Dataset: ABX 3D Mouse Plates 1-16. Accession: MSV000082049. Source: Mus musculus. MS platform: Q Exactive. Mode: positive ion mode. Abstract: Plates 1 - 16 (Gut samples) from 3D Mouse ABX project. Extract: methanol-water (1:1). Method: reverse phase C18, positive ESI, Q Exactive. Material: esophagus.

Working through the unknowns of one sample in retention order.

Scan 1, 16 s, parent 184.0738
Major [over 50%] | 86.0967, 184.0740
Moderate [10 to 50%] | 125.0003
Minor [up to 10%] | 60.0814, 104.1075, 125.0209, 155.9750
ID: Ion formula C5H15NO4P+; adduct and structure open.
Structure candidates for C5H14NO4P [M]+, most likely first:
- Phosphocholine, C[N+](C)(C)CCOP(=O)([O-])O 0.47
- other 0.53
Assigned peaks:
- 60.0814 C3H10N+
- 86.0967 C5H12N+ (loss of H3PO4)
- 104.1075 C5H14NO+ (loss of HPO3)
- 125.0003 C2H6O4P+ (loss of C3H9N)
- 184.0740 precursor

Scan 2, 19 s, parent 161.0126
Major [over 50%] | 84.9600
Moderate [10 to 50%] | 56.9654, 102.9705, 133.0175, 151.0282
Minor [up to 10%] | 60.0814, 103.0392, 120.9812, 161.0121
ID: Probably not a sample metabolite as such: calcium adduct ion, CaC4H9O4+.

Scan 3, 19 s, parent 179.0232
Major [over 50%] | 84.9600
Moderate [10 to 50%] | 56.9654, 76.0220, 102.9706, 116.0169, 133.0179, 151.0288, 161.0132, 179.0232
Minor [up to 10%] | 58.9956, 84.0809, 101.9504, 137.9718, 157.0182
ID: Probably not a sample metabolite as such: calcium adduct ion, CaC4H11O5+.

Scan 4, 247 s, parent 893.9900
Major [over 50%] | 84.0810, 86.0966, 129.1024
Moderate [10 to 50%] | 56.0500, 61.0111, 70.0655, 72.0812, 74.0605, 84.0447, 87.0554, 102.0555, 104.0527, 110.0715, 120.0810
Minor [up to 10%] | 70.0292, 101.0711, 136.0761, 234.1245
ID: By mass alone: 136.0761 C8H10NO+, 129.1024 C6H13N2O+, 120.0810 C8H10N+, 110.0715 C5H8N3+, 102.0555 C4H8NO2+, 101.0711 C4H9N2O+, 87.0554 C3H7N2O+, 86.0966 C5H12N+, 84.0810 C5H10N+, 84.0447 C4H6NO+, 74.0605 C3H8NO+, 72.0812 C4H10N+, 70.0655 C4H8N+, 56.0500 C3H6N+. Possible markers: 120.0810 (phenylalanine immonium), 86.0966 (leucine or isoleucine immonium), 84.0810 (lysine or pipecolate immonium).

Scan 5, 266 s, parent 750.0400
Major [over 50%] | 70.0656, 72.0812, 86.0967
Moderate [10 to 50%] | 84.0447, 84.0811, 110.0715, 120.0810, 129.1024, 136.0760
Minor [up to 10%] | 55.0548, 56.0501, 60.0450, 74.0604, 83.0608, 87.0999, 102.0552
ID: By mass alone: 136.0760 C8H10NO+, 129.1024 C6H13N2O+, 120.0810 C8H10N+, 110.0715 C5H8N3+, 86.0967 C5H12N+, 84.0811 C5H10N+, 84.0447 C4H6NO+, 72.0812 C4H10N+, 70.0656 C4H8N+, 55.0548 C4H7+. Possible markers: 120.0810 (phenylalanine immonium), 110.0715 (histidine immonium), 86.0967 (leucine or isoleucine immonium).

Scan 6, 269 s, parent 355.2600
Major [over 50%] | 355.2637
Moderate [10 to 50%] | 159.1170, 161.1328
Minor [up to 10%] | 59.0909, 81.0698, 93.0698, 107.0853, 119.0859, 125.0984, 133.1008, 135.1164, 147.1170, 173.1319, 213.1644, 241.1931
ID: By mass alone: 161.1328 C12H17+, 159.1170 C12H15+, 147.1170 C11H15+, 135.1164 C10H15+, 133.1008 C10H13+, 119.0859 C9H11+, 107.0853 C8H11+, 93.0698 C7H9+, 81.0698 C6H9+. Ranked ion formulas (unconfirmed): C19H35N2O4+, score 0.39.

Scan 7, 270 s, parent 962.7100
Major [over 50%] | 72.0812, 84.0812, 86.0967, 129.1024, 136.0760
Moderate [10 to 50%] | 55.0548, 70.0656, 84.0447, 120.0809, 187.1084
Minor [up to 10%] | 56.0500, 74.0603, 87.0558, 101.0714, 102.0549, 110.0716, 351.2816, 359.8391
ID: By mass alone: 136.0760 C8H10NO+, 120.0809 C8H10N+, 110.0716 C5H8N3+, 102.0549 C4H8NO2+, 101.0714 C4H9N2O+, 87.0558 C3H7N2O+, 86.0967 C5H12N+, 84.0812 C5H10N+, 84.0447 C4H6NO+, 74.0603 C3H8NO+, 72.0812 C4H10N+, 70.0656 C4H8N+, 56.0500 C3H6N+, 55.0548 C4H7+. Possible markers: 136.0760 (tyrosine immonium), 120.0809 (phenylalanine immonium), 86.0967 (leucine or isoleucine immonium).

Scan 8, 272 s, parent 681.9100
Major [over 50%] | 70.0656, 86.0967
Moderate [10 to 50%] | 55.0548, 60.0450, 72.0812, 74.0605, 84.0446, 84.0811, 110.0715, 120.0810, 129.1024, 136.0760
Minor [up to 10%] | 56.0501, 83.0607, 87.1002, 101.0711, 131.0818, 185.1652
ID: By mass alone: 136.0760 C8H10NO+, 129.1024 C6H13N2O+, 120.0810 C8H10N+, 110.0715 C5H8N3+, 86.0967 C5H12N+, 84.0811 C5H10N+, 84.0446 C4H6NO+, 74.0605 C3H8NO+, 72.0812 C4H10N+, 70.0656 C4H8N+, 60.0450 C2H6NO+, 56.0501 C3H6N+, 55.0548 C4H7+. Possible markers: 120.0810 (phenylalanine immonium), 110.0715 (histidine immonium), 86.0967 (leucine or isoleucine immonium).

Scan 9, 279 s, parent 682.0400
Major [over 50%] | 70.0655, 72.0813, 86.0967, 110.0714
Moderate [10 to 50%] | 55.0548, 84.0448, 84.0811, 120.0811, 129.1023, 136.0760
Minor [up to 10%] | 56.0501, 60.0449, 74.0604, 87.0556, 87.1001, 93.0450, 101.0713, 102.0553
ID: By mass alone: 136.0760 C8H10NO+, 120.0811 C8H10N+, 110.0714 C5H8N3+, 102.0553 C4H8NO2+, 86.0967 C5H12N+, 84.0811 C5H10N+, 84.0448 C4H6NO+, 74.0604 C3H8NO+, 72.0813 C4H10N+, 70.0655 C4H8N+, 56.0501 C3H6N+, 55.0548 C4H7+. Possible markers: 120.0811 (phenylalanine immonium), 110.0714 (histidine immonium), 86.0967 (leucine or isoleucine immonium).

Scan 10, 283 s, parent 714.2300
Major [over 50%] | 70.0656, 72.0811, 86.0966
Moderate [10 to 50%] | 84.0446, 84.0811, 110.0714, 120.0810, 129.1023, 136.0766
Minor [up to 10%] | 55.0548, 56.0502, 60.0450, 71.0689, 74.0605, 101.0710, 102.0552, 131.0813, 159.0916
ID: By mass alone: 136.0766 C8H10NO+, 120.0810 C8H10N+, 110.0714 C5H8N3+, 102.0552 C4H8NO2+, 86.0966 C5H12N+, 84.0811 C5H10N+, 84.0446 C4H6NO+, 74.0605 C3H8NO+, 72.0811 C4H10N+, 70.0656 C4H8N+, 56.0502 C3H6N+, 55.0548 C4H7+. Possible markers: 136.0766 (tyrosine immonium), 120.0810 (phenylalanine immonium), 110.0714 (histidine immonium). Ranked ion formulas (unconfirmed): C37H36N3O12+, score 0.12.

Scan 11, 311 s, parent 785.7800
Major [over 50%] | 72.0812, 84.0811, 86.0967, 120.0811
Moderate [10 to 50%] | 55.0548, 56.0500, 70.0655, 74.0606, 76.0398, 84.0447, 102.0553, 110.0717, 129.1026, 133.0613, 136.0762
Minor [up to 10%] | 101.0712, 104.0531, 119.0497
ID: By mass alone: 136.0762 C8H10NO+, 129.1026 C6H13N2O+, 120.0811 C8H10N+, 102.0553 C4H8NO2+, 86.0967 C5H12N+, 84.0811 C5H10N+, 84.0447 C4H6NO+, 76.0398 C2H6NO2+, 74.0606 C3H8NO+, 72.0812 C4H10N+, 70.0655 C4H8N+, 56.0500 C3H6N+, 55.0548 C4H7+. Possible markers: 136.0762 (tyrosine immonium), 120.0811 (phenylalanine immonium), 86.0967 (leucine or isoleucine immonium).

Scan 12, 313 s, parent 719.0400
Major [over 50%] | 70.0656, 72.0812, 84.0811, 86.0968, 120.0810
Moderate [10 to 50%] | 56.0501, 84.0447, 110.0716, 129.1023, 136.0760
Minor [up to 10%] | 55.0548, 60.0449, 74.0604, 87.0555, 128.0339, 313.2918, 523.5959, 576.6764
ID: By mass alone: 136.0760 C8H10NO+, 120.0810 C8H10N+, 110.0716 C5H8N3+, 87.0555 C3H7N2O+, 86.0968 C5H12N+, 84.0811 C5H10N+, 84.0447 C4H6NO+, 74.0604 C3H8NO+, 72.0812 C4H10N+, 70.0656 C4H8N+, 60.0449 C2H6NO+, 56.0501 C3H6N+, 55.0548 C4H7+. Possible markers: 136.0760 (tyrosine immonium), 120.0810 (phenylalanine immonium), 110.0716 (histidine immonium).

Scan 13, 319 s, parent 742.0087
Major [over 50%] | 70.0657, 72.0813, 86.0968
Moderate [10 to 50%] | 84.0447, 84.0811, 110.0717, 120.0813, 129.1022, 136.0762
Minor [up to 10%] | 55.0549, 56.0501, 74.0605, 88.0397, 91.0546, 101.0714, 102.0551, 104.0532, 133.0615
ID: By mass alone: 136.0762 C8H10NO+, 120.0813 C8H10N+, 110.0717 C5H8N3+, 102.0551 C4H8NO2+, 101.0714 C4H9N2O+, 91.0546 C7H7+, 88.0397 C3H6NO2+, 86.0968 C5H12N+, 84.0811 C5H10N+, 84.0447 C4H6NO+, 74.0605 C3H8NO+, 72.0813 C4H10N+, 70.0657 C4H8N+, 56.0501 C3H6N+, 55.0549 C4H7+. Possible markers: 136.0762 (tyrosine immonium), 120.0813 (phenylalanine immonium), 110.0717 (histidine immonium).

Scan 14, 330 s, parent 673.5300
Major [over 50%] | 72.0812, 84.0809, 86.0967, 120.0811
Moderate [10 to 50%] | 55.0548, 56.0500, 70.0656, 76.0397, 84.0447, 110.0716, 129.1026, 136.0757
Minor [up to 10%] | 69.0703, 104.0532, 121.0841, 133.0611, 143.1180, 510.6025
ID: By mass alone: 129.1026 C6H13N2O+, 120.0811 C8H10N+, 110.0716 C5H8N3+, 86.0967 C5H12N+, 84.0809 C5H10N+, 84.0447 C4H6NO+, 76.0397 C2H6NO2+, 72.0812 C4H10N+, 70.0656 C4H8N+, 69.0703 C5H9+, 56.0500 C3H6N+, 55.0548 C4H7+. Possible markers: 120.0811 (phenylalanine immonium), 110.0716 (histidine immonium), 86.0967 (leucine or isoleucine immonium). Ranked ion formulas (unconfirmed): C44H69N2O3+, score 0.19.

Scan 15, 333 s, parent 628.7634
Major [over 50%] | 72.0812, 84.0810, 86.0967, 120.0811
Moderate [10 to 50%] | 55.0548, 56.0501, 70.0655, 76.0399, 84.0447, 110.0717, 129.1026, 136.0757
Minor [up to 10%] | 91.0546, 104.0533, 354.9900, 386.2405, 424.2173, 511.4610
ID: By mass alone: 129.1026 C6H13N2O+, 120.0811 C8H10N+, 110.0717 C5H8N3+, 91.0546 C7H7+, 86.0967 C5H12N+, 84.0810 C5H10N+, 84.0447 C4H6NO+, 76.0399 C2H6NO2+, 72.0812 C4H10N+, 70.0655 C4H8N+, 56.0501 C3H6N+, 55.0548 C4H7+. Possible markers: 120.0811 (phenylalanine immonium), 86.0967 (leucine or isoleucine immonium), 84.0810 (lysine or pipecolate immonium).

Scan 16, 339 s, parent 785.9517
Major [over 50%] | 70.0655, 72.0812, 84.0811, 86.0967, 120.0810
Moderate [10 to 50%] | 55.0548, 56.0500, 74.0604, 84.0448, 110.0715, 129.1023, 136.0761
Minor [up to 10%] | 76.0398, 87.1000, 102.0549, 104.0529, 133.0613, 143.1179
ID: By mass alone: 136.0761 C8H10NO+, 120.0810 C8H10N+, 110.0715 C5H8N3+, 102.0549 C4H8NO2+, 86.0967 C5H12N+, 84.0811 C5H10N+, 84.0448 C4H6NO+, 76.0398 C2H6NO2+, 74.0604 C3H8NO+, 72.0812 C4H10N+, 70.0655 C4H8N+, 56.0500 C3H6N+, 55.0548 C4H7+. Possible markers: 136.0761 (tyrosine immonium), 120.0810 (phenylalanine immonium), 110.0715 (histidine immonium).

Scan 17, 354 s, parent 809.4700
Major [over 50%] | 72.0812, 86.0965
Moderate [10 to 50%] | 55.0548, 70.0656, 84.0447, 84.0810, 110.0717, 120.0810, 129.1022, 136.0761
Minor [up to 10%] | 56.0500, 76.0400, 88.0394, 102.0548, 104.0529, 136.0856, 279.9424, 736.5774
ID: By mass alone: 136.0761 C8H10NO+, 120.0810 C8H10N+, 102.0548 C4H8NO2+, 88.0394 C3H6NO2+, 86.0965 C5H12N+, 84.0810 C5H10N+, 84.0447 C4H6NO+, 76.0400 C2H6NO2+, 72.0812 C4H10N+, 70.0656 C4H8N+, 56.0500 C3H6N+, 55.0548 C4H7+. Possible markers: 136.0761 (tyrosine immonium), 120.0810 (phenylalanine immonium), 86.0965 (leucine or isoleucine immonium).
